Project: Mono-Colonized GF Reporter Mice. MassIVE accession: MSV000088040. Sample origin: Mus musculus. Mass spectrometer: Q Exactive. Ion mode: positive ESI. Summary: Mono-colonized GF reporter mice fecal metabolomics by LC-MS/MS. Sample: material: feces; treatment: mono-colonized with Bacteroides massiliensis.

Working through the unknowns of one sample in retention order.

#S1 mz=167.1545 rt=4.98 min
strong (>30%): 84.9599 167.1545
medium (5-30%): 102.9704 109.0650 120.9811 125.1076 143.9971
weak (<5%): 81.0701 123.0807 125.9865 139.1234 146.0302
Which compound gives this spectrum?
Ion formula probably C10H19N2+. This spectrum alone may not be enough to confirm it. Some main peaks are unassigned, so the spectrum may be mixed.

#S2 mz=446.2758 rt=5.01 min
strong (>30%): 95.0856 [C7H11+] 97.0649 [C6H9O+] 99.0442 [C5H7O2+] 109.1013 [C8H13+] 113.0599 [C6H9O2+] 123.0808 123.1171 [C9H15+] 165.0911 [C10H13O2+]
medium (5-30%): 55.0548 [C4H7+] 57.0340 [C3H5O+] 59.0496 [C3H7O+] 67.0546 [C5H7+] 69.0703 [C5H9+] 81.0701 [C6H9+] 83.0493 [C5H7O+] 83.0857 [C6H11+] 85.0286 [C4H5O2+] 85.0649 [C5H9O+] 99.0805 [C6H11O+] 101.0599 [C5H9O2+] 107.0857 [C8H11+] 109.0649 [C7H9O+] 111.0443 [C6H7O2+] 111.0806 [C7H11O+] 115.0755 [C6H11O2+] 121.1014 125.0963 [C8H13O+] 127.0757 [C7H11O2+] 137.0966 [C9H13O+] 139.0758 [C8H11O2+] 139.1128 [C9H15O+] 141.0915 [C8H13O2+] 149.1328 [C11H17+] 155.1065 [C9H15O2+] 157.0863 [C8H13O3+] 359.2554
Identity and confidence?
C22H40NO8+; most likely C22H36O8 as [M+NH4]+. No structure assigned.

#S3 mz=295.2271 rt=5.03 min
strong (>30%): 69.0702 [C5H9+] 89.0598 90.9767 95.0856 [C7H11+] 109.1014 [C8H13+ loss of C10H18O3] 121.1014 123.0807 277.2164 [C18H29O2+ loss of H2O] 295.2270 [C18H31O3+ precursor]
medium (5-30%): 57.0704 [C4H9+] 67.0546 [C5H7+] 71.0858 [C5H11+] 80.9480 81.0701 [C6H9+] 83.0857 [C6H11+] 85.0649 [C5H9O+] 93.0701 [C7H9+] 95.0493 [C6H7O+] 97.0649 [C6H9O+ loss of C12H22O2] 97.1013 [C7H13+ loss of C11H18O3] 99.0441 [C5H7O2+ loss of C13H24O] 107.0857 [C8H11+ loss of C10H20O3] 109.0651 [C7H9O+ loss of C11H22O2] 111.0807 [C7H11O+ loss of C11H20O2] 119.0860 [C9H11+ loss of C9H20O3] 123.1172 [C9H15+ loss of C9H16O3] 125.0965 [C8H13O+ loss of C10H18O2] 135.1172 [C10H15+ loss of C8H16O3] 137.0965 [C9H13O+ loss of C9H18O2] 149.1328 [C11H17+ loss of C7H14O3] 151.0967 151.1483 [C11H19+ loss of C7H12O3] 158.9643 159.1171 [C12H15+ loss of C6H16O3] 161.1328 [C12H17+ loss of C6H14O3] 191.1797 [C14H23+ loss of C4H8O3]
Annotation?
Ion formula C18H31O3+; adduct and structure open.

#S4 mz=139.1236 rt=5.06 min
strong (>30%): 139.1234 [C8H15N2+ precursor]
medium (5-30%): 74.0967 [C4H12N+ loss of C4H3N] 97.0649 97.0762 [C5H9N2+ loss of C3H6] 98.0966 [C6H12N+ loss of C2H3N] 113.9639 116.9722 121.1014
weak (<5%): 56.9653 67.0546 [C5H7+ loss of C3H8N2] 70.0654 [C4H8N+ loss of C4H7N] 72.0811 [C4H10N+ loss of C4H5N] 72.9374 79.0545 [C6H7+ loss of C2H8N2] 81.0337 81.0701 [C6H9+ loss of C2H6N2] 83.0492 91.8900 93.0700 [C7H9+ loss of CH6N2] 95.0491 95.0856 [C7H11+ loss of CH4N2] 96.0807 [C6H10N+ loss of C2H5N] 98.0601 98.9616 99.0806 108.0445 111.0919 [C6H11N2+ loss of C2H4] 111.9686 112.0395 121.0400 122.0601 122.0970 [C8H12N+ loss of NH3] 123.0806 123.1171 124.1123 126.0552
Annotation?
Ion formula probably C8H15N2+. This spectrum alone may not be enough to confirm it.

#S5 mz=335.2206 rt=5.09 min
strong (>30%): 123.0807 335.2195 [C18H32NaO4+ precursor]
medium (5-30%): 57.0704 [C4H9+] 69.0702 [C5H9+] 80.9481 81.0700 [C6H9+] 83.0857 [C6H11+] 90.9768 91.8896 95.0856 [C7H11+] 97.0650 [C6H9O+] 97.1013 [C7H13+] 99.0441 [C5H7O2+] 101.0599 [C5H9O2+] 107.0858 [C8H11+] 109.1015 [C8H13+] 111.0443 [C6H7O2+] 113.0602 [C6H9O2+] 115.0757 [C6H11O2+] 119.0859 [C9H11+] 121.1015 123.1170 [C9H15+] 125.0965 [C8H13O+] 132.0399 133.1015 [C10H13+] 135.1173 [C10H15+] 137.0966 [C9H13O+ loss of C9H19NaO3] 139.0760 [C8H11O2+ loss of C10H21NaO2] 151.1486 [C11H19+ loss of C7H13NaO4] 165.1281 [C11H17O+ loss of C7H15NaO3] 173.1328 [C13H17+ loss of C5H15NaO4] 205.9574 249.1828 [C14H26NaO2+ loss of C4H6O2] 277.1418 [C14H22NaO4+ loss of C4H10] 277.1777 [C15H26NaO3+ loss of C3H6O] 317.2473
What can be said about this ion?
A weak lead: FA 18:2;O2, C18H32O4, [M+Na]+. Another ion of the same compound would help confirm this.

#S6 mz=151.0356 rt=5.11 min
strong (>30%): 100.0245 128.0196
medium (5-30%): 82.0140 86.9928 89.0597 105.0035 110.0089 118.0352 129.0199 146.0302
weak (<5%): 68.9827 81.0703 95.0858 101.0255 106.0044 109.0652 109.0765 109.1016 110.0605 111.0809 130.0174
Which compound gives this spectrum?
Reads as magnesium adduct ion (MgC5H7N2O2+).

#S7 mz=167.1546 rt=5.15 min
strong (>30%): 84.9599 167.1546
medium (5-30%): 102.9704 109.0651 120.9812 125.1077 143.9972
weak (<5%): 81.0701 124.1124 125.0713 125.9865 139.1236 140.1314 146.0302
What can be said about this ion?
Ion formula probably C10H19N2+. This spectrum alone may not be enough to confirm it. Some main peaks are unassigned, so the spectrum may be mixed.

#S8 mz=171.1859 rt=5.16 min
strong (>30%): 100.1122 [C6H14N+ loss of C4H9N]
medium (5-30%): 72.0447 72.0811 [C4H10N+ loss of C6H13N] 86.0965 [C5H12N+ loss of C5H11N] 88.9527 89.0711 101.1157 111.0807 113.1076 [C6H13N2+ loss of C4H10] 128.1436 [C8H18N+ loss of C2H5N] 142.1469 171.1859 [C10H23N2+ precursor]
weak (<5%): 55.0548 83.0857 93.0700 95.0857 97.0650 109.1015 125.0965 148.9774 150.0144
What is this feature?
C10H23N2+; most likely C10H22N2 as [M+H]+. No structure assigned.

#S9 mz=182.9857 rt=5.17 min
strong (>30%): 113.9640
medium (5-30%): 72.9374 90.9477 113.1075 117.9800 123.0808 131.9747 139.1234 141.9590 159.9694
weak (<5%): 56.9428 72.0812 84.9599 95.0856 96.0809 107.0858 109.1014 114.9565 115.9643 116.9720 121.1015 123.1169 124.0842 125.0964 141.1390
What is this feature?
Likely inorganic or metal-containing ion.

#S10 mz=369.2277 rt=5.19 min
strong (>30%): 95.0856 [C7H11+] 97.0650 [C6H9O+] 109.1014 [C8H13+] 121.1014 123.0807 123.1172 [C9H15+]
medium (5-30%): 57.0705 [C4H9+] 59.0497 [C3H7O+] 69.0703 [C5H9+] 71.0495 [C4H7O+] 74.0969 81.0701 [C6H9+] 83.0858 [C6H11+] 85.0650 [C5H9O+] 90.9769 93.0699 [C7H9+] 99.0442 [C5H7O2+] 99.0807 [C6H11O+] 101.0599 [C5H9O2+] 107.0858 [C8H11+] 111.0805 [C7H11O+] 113.0599 [C6H9O2+] 119.0860 [C9H11+] 124.0842 125.0965 [C8H13O+] 133.1018 [C10H13+] 137.0966 [C9H13O+] 139.1123 [C9H15O+] 141.0915 [C8H13O2+] 147.1172 [C11H15+] 149.1327 [C11H17+] 151.1486 [C11H19+] 175.0157 307.2634 335.2583 353.2695
Identity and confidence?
C20H33O6+; most likely C20H32O6 as [M+H]+. No structure assigned.

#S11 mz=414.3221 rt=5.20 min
strong (>30%): 90.9767 95.0856 [C7H11+] 97.0650 [C6H9O+] 99.0443 [C5H7O2+] 109.1014 [C8H13+] 119.0858 [C9H11+] 123.0806 123.1171 [C9H15+]
medium (5-30%): 55.0548 [C4H7+] 57.0704 [C4H9+] 69.0702 [C5H9+] 80.9481 81.0701 [C6H9+] 83.0858 [C6H11+] 85.0285 [C4H5O2+] 85.0650 [C5H9O+] 91.8899 99.0806 [C6H11O+] 107.0857 [C8H11+] 109.0650 [C7H9O+] 111.0443 [C6H7O2+] 111.0807 [C7H11O+] 113.0599 [C6H9O2+] 115.0757 [C6H11O2+] 121.1013 125.0964 [C8H13O+] 135.1172 [C10H15+] 137.0964 [C9H13O+] 139.0758 [C8H11O2+] 139.1123 [C9H15O+] 147.1172 [C11H15+] 149.1329 [C11H17+] 151.0756 [C9H11O2+] 155.1069 [C9H15O2+] 169.0860 [C9H13O3+] 315.1357
Best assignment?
C23H44NO5+; most likely C23H40O5 as [M+NH4]+. No structure assigned.

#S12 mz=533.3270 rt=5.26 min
strong (>30%): 97.0649 [C6H9O+] 104.1071 [C5H14NO+] 126.0223 [C2H8NO3S+] 337.2529 462.2679 [C26H40NO4S+ loss of H9NO3]
medium (5-30%): 71.0496 [C4H7O+] 81.0702 [C6H9+] 83.0859 [C6H11+] 85.0651 [C5H9O+] 86.0967 [C5H12N+] 91.8894 95.0858 [C7H11+] 99.0442 [C5H7O2+] 101.0601 [C5H9O2+] 107.0859 [C8H11+] 109.1015 [C8H13+] 111.0809 [C7H11O+] 113.0602 [C6H9O2+] 115.0758 [C6H11O2+] 119.0860 [C9H11+] 121.1019 123.0810 123.1172 [C9H15+] 133.1018 [C10H13+] 145.1017 [C11H13+] 147.1174 [C11H15+] 159.1171 [C12H15+] 161.1328 [C12H17+] 189.1645 [C14H21+] 208.0643 [C7H14NO4S+] 209.1333 [C16H17+] 227.1438 [C16H19O+] 319.2427 338.2572 463.2722 480.2786 [C26H42NO5S+ loss of 2 H2O + NH3]
Which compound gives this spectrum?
[M+NH4]+ of C26H45NO7S; a weak lead is Taurocholic acid, CC(CCC(=O)NCCS(=O)(=O)O)C1CCC2C3C(O)CC4CC(O)CCC4(C)C3CC(O)C12C or something close to it.

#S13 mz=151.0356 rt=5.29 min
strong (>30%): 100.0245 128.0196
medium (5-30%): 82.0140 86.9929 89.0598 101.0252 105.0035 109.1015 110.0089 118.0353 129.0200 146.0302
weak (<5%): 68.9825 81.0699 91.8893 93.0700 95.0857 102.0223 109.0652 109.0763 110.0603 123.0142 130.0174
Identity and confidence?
Reads as magnesium adduct ion (MgC5H7N2O2+).

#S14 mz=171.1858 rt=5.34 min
strong (>30%): 100.1122 [C6H14N+ loss of C4H9N]
medium (5-30%): 72.0448 72.0811 [C4H10N+ loss of C6H13N] 86.0966 [C5H12N+ loss of C5H11N] 88.9527 89.0710 101.1156 111.0807 142.1468 171.1859 [C10H23N2+ precursor]
weak (<5%): 55.0548 67.0546 69.0703 83.0857 93.0700 95.0858 97.0650 106.9635 109.1013 113.0601 113.1077 [C6H13N2+ loss of C4H10] 125.0964 128.1437 [C8H18N+ loss of C2H5N]
Which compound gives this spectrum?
C10H23N2+; most likely C10H22N2 as [M+H]+. No structure assigned.

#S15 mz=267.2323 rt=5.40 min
strong (>30%): 98.9843 109.1014 [C8H13+ loss of C9H18O2]
medium (5-30%): 57.0704 [C4H9+] 59.0497 [C3H7O+] 67.0546 [C5H7+] 69.0703 [C5H9+ loss of C12H22O2] 71.0859 [C5H11+ loss of C12H20O2] 80.9481 81.0701 [C6H9+ loss of C11H22O2] 83.0857 [C6H11+ loss of C11H20O2] 85.0650 [C5H9O+ loss of C12H22O] 90.9767 91.8890 95.0856 [C7H11+ loss of C10H20O2] 97.0649 [C6H9O+ loss of C11H22O] 97.1014 [C7H13+ loss of C10H18O2] 107.0857 [C8H11+ loss of C9H20O2] 110.1049 111.0806 [C7H11O+ loss of C10H20O] 119.0859 [C9H11+ loss of C8H20O2] 121.1014 123.0807 123.1170 [C9H15+ loss of C8H16O2] 125.0603 [C7H9O2+ loss of C10H22] 125.0964 [C8H13O+ loss of C9H18O] 127.1120 [C8H15O+ loss of C9H16O] 133.1015 [C10H13+ loss of C7H18O2] 135.1173 [C10H15+ loss of C7H16O2] 158.9643 169.0866 175.1484 191.1801 [C14H23+ loss of C3H8O2] 211.1101 231.2113 [C17H27+ loss of 2 H2O] 232.2139 251.2018 [C16H27O2+ loss of CH4]
What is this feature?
C17H31O2+; most likely C17H30O2 as [M+H]+. No structure assigned.

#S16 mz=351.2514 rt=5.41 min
strong (>30%): 57.0704 [C4H9+] 71.0859 [C5H11+] 80.9480 89.0598 90.9767 109.1014 [C8H13+] 121.1015 123.0806 133.0863 195.1231 335.2793 351.2510 [C19H36NaO4+ precursor]
medium (5-30%): 67.0546 [C5H7+] 69.0702 [C5H9+] 83.0857 [C6H11+] 85.0648 [C5H9O+] 85.1013 [C6H13+] 91.8895 95.0855 [C7H11+] 97.0648 [C6H9O+] 99.0442 [C5H7O2+] 101.0600 [C5H9O2+] 107.0858 [C8H11+] 119.0859 [C9H11+] 123.1171 [C9H15+] 125.0964 [C8H13O+] 133.1016 [C10H13+] 135.1171 [C10H15+] 137.0965 [C9H13O+] 149.1327 [C11H17+] 151.1480 [C11H19+] 158.9646 159.1171 [C12H15+ loss of C7H21NaO4] 163.1482 [C12H19+ loss of C7H17NaO4] 183.1384 [C11H19O2+ loss of C8H17NaO2] 216.9229
Identity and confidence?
C19H36NaO4+; most likely C19H36O4 as [M+Na]+. No structure assigned. Another ion of the same compound would help confirm this.
